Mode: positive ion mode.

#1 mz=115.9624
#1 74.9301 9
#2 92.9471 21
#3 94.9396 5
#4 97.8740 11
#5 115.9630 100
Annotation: Reads as inorganic or metal-containing ion. A better scan would help confirm this. (p = 0.76). It comes off at 704 s.

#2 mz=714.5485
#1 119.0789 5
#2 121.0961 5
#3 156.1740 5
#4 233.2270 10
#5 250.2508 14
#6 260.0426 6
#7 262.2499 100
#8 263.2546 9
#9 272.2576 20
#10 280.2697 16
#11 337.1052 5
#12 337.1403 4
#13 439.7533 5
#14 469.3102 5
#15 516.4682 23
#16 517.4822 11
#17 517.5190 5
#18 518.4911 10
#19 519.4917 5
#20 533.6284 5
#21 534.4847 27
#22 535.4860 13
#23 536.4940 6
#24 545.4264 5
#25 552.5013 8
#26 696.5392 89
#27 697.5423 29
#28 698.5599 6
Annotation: A weak lead: HexCer 34:2;O3, C40H75NO9, [M+H]+. (p = 0.58). It comes off at 706 s.
Peak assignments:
156.1740 = C10H22N+
250.2508 = C17H32N+
262.2499 = C18H32N+
272.2576 = C16H34NO2+
469.3102 = C26H45O7+
518.4911 = C34H64NO2+
519.4917 = C38H63+
534.4847 = C34H64NO3+
696.5392 = C40H74NO8+

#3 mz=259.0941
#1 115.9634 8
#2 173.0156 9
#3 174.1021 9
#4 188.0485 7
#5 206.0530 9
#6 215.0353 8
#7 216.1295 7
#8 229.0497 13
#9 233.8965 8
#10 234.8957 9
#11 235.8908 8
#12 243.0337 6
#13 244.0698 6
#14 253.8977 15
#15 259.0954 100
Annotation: Ion formula C15H15O4+; adduct and structure open. A better scan would help confirm this. It comes off at 706 s.

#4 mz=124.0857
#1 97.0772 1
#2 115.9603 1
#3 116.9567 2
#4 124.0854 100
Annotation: Ion formula C6H10N3+; adduct and structure open. A better scan would help confirm this. It comes off at 710 s.

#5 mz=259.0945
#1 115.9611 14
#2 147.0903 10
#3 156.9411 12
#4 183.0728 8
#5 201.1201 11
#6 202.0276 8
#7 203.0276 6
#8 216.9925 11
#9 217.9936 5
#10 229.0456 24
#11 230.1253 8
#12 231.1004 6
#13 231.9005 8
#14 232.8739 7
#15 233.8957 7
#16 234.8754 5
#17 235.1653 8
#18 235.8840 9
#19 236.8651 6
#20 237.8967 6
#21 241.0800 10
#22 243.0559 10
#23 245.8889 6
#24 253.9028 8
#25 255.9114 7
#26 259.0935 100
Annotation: Tentative composition C15H15O4+. A better scan would help confirm this. It comes off at 713 s.

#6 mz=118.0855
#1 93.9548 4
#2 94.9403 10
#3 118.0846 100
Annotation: Tentative composition C5H12NO2+. A better scan would help confirm this. It comes off at 715 s.

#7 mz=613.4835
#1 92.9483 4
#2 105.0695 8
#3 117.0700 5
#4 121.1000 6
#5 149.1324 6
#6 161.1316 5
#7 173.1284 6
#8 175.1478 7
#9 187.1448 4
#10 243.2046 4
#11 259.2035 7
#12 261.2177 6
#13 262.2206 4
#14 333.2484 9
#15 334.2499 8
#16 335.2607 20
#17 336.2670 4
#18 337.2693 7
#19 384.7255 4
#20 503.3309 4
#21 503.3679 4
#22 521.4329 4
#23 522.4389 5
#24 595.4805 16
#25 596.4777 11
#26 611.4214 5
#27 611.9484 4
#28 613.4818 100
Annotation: Tentative composition C39H65O5+. It comes off at 724 s.

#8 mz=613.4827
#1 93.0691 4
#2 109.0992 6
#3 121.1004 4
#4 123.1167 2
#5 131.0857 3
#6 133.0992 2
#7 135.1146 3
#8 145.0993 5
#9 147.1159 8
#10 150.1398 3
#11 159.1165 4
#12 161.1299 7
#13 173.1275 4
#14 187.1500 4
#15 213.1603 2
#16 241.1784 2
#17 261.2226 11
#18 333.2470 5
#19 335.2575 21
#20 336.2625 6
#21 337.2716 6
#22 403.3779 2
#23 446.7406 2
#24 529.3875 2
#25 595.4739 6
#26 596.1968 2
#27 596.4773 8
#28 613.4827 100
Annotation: Likely formula C39H64O5 ([M+H]+, ion C39H65O5+). Likely class: Glycerolipids. (p = 0.92). It comes off at 726 s.
Peak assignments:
93.0691 = C7H9+
109.0992 = C8H13+
121.1004 = C9H13+
123.1167 = C9H15+
131.0857 = C10H11+
133.0992 = C10H13+
135.1146 = C10H15+
145.0993 = C11H13+
147.1159 = C11H15+
159.1165 = C12H15+
161.1299 = C12H17+
213.1603 = C16H21+
241.1784 = C14H25O3+
335.2575 = C21H35O3+
337.2716 = C21H37O3+
403.3779 = C24H51O4+
529.3875 = C33H53O5+
613.4827 = C39H65O5+ precursor

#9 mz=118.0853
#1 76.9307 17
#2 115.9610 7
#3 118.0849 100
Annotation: Tentative composition C5H12NO2+. A better scan would help confirm this. It comes off at 728 s.

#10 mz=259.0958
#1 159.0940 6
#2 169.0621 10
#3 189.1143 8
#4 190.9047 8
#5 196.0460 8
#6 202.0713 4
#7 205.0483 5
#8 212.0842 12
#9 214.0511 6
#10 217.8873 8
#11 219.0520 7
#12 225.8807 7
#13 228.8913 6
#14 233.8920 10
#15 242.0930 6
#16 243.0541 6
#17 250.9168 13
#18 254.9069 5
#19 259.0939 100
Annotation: Ion formula C15H15O4+; adduct and structure open. A better scan would help confirm this. It comes off at 729 s.

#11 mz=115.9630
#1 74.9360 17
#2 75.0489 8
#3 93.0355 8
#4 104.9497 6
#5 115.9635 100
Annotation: Reads as inorganic or metal-containing ion. A better scan would help confirm this. (p = 0.78). It comes off at 735 s.

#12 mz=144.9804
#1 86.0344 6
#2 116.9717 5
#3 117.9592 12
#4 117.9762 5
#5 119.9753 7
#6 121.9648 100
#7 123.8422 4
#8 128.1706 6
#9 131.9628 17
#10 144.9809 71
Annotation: Tentative composition C2H7ClO3P+. A better scan would help confirm this. Some main peaks are unassigned, so the spectrum may be mixed. It comes off at 741 s.

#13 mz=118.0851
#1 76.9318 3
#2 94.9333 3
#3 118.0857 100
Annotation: Tentative composition C5H12NO2+. A better scan would help confirm this. It comes off at 746 s.

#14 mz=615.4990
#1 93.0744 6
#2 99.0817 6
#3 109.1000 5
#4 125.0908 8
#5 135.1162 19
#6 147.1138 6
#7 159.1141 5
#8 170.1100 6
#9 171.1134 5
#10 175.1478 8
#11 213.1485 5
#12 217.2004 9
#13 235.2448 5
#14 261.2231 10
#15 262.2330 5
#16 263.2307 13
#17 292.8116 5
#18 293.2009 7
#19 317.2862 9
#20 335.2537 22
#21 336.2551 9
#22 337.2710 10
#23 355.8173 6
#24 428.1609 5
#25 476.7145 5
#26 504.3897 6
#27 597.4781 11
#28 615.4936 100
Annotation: Ion formula C39H67O5+; adduct and structure open. It comes off at 752 s.

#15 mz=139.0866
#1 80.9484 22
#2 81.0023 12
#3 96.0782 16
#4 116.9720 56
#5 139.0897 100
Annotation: Tentative composition C7H11N2O+. It comes off at 767 s.

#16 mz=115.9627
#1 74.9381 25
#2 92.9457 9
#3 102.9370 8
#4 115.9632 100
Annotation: Reads as inorganic or metal-containing ion. A better scan would help confirm this. (p = 0.77). It comes off at 769 s.

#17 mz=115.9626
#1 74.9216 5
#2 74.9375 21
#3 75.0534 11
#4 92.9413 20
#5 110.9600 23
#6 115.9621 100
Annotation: Reads as inorganic or metal-containing ion. (p = 0.80). It comes off at 770 s.

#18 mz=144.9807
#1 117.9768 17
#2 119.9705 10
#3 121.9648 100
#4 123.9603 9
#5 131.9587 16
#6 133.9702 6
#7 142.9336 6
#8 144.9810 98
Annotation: Tentative composition C2H7ClO3P+. A better scan would help confirm this. Some main peaks are unassigned, so the spectrum may be mixed. It comes off at 773 s.

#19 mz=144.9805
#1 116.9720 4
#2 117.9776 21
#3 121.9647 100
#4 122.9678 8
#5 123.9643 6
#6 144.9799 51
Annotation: Reads as inorganic or metal-containing ion. (p = 0.80). It comes off at 774 s.

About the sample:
Source: Citrus sinensis
Mass spectrometer: maXis 4G
Preparation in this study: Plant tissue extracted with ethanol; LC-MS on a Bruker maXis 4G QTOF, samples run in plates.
Sample: strain: Temple; genotype: rootstock: Cleopatra Mandarin; hlb disease rating: 3; material: Roots
Title: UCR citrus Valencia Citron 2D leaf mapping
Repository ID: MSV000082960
